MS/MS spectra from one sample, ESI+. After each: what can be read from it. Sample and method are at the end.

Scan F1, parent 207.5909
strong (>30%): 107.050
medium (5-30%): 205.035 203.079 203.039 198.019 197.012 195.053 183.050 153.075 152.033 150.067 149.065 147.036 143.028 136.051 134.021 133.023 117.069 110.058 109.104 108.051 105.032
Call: No confident formula. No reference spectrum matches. Observed at 273 s.

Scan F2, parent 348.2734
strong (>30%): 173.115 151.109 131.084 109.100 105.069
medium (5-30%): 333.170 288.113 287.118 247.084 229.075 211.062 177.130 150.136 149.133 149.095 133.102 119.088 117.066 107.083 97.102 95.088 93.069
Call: Composition C18H38NO5+; not identified further. Much of the strong signal is not assigned to this ion. Observed at 298 s.

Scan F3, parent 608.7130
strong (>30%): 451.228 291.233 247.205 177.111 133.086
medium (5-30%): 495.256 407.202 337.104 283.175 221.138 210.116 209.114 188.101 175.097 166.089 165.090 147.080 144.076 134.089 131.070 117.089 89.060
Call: Small ions: 133.086 C6H13O3+, 131.070 C6H11O3+, 89.060 C4H9O2+. Commonly read as 133.086 (polyethylene glycol unit), 89.060 (polyethylene glycol unit), though other structures fit. No confident formula. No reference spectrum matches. Observed at 409 s.

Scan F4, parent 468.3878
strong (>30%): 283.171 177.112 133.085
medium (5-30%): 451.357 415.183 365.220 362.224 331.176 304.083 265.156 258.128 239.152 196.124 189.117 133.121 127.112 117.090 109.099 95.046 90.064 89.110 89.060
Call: Ion C24H54NO7+, likely [M+NH4]+ of C24H50O7; structure open. Confidence 0.74. Observed at 431 s.
Possible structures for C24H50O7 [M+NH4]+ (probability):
0.38 Hexaethylene glycol monododecyl ether, CCCCCCCCCCCCOCCOCCOCCOCCOCCOCCO
0.04 CC(C)CC(C)CC(CC(C)C)OCCOCCOCCOCCOCCOCCO
0.04 CC(C)CC(C)CC(OCCOCCOCCOCCOCCOCCO)C(C)(C)C
0.54 none of these
Peak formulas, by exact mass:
m/z 133.121 C7H17O2+

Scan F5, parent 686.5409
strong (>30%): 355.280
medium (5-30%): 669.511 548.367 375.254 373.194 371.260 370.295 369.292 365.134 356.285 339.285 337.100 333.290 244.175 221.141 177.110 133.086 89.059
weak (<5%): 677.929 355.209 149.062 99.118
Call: Small ions: 133.086 C6H13O3+, 89.059 C4H9O2+. No confident formula. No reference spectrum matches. Observed at 478 s.

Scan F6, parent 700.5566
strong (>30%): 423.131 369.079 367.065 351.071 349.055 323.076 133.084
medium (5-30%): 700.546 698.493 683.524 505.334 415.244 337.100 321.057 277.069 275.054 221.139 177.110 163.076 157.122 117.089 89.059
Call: Best ion formula, uncertain: C36H78NO11+. Observed at 542 s.

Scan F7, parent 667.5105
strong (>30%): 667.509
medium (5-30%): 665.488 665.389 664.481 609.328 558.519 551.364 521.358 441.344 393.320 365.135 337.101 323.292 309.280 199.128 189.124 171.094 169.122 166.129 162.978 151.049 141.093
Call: Small ions: 169.122 C10H17O2+. No confident formula. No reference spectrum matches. Observed at 544 s.

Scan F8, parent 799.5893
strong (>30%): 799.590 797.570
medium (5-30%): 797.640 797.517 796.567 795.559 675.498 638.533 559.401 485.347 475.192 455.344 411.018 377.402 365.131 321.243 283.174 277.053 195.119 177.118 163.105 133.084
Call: Best ion formula, uncertain: C42H85N2NaO8P+. This ion alone may not settle the call. Observed at 576 s.

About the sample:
Species: Homo sapiens
Acquired on: maXis
Study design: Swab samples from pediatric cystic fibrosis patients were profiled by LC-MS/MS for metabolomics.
Method: maXis LC-MS/MS
Clinical group: pediatric cystic fibrosis
Project: Pediatric CF samples
Repository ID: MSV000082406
